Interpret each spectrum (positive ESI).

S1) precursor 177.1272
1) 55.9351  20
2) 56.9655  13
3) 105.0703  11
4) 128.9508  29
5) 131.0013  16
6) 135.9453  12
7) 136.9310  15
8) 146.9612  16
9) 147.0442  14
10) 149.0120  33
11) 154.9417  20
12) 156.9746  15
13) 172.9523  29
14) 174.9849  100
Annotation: Ion C12H17O+, likely [M+H]+ of C12H16O; structure open. Some main peaks are unassigned, so the spectrum may be mixed. Retention 0.5 min.

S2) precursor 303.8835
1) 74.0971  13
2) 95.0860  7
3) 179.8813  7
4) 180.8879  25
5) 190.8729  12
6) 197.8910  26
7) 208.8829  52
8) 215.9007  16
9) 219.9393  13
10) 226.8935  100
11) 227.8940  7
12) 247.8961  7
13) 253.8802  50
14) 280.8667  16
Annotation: Reads as inorganic or metal-containing ion. Retention 0.6 min.

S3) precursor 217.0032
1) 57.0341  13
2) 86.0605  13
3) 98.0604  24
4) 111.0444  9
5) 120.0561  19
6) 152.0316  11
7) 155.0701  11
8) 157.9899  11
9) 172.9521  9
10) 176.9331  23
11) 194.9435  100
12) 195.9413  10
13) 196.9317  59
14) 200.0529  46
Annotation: Formula: undetermined. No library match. Retention 0.6 min.

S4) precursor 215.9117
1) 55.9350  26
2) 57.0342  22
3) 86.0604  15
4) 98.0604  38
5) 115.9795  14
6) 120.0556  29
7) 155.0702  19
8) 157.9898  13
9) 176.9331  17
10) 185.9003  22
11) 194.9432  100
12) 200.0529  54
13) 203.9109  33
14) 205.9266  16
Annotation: Reads as inorganic or metal-containing ion. Retention 0.6 min.

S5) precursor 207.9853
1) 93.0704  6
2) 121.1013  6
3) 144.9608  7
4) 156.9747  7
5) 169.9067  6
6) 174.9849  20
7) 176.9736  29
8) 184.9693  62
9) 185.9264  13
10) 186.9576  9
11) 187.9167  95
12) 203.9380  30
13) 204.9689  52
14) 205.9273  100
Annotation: Formula: undetermined. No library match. Retention 0.7 min.

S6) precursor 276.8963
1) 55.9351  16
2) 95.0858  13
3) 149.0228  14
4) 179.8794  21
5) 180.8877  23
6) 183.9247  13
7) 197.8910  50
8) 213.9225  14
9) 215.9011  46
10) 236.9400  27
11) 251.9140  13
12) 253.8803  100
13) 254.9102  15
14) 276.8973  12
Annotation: Formula: undetermined. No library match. Retention 1.1 min.

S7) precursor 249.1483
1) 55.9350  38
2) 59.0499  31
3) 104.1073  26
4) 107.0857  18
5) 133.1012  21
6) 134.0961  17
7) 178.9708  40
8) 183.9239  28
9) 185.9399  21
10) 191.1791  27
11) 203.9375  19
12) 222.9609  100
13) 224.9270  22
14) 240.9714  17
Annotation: Tentative composition C15H21O3+. This spectrum alone may not be enough to confirm it. Some main peaks are unassigned, so the spectrum may be mixed. Retention 1.1 min.

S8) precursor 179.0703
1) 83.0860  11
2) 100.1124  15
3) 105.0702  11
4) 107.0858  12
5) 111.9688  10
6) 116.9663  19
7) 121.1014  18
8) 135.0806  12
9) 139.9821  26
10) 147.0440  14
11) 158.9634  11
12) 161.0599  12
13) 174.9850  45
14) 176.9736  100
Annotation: Ion C10H11O3+, likely [M+H]+ of C10H10O3; structure open. Some main peaks are unassigned, so the spectrum may be mixed. Retention 1.3 min.

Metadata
Source given for the study: environmental samples
Instrument: Q Exactive HF
Preparation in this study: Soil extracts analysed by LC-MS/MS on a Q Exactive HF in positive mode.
Material: forest soil
Setting: forest
Method: positive mode LC-MS/MS, Q Exactive HF
Project: Tuebingen Forest Soil Meta-Metabolome
MassIVE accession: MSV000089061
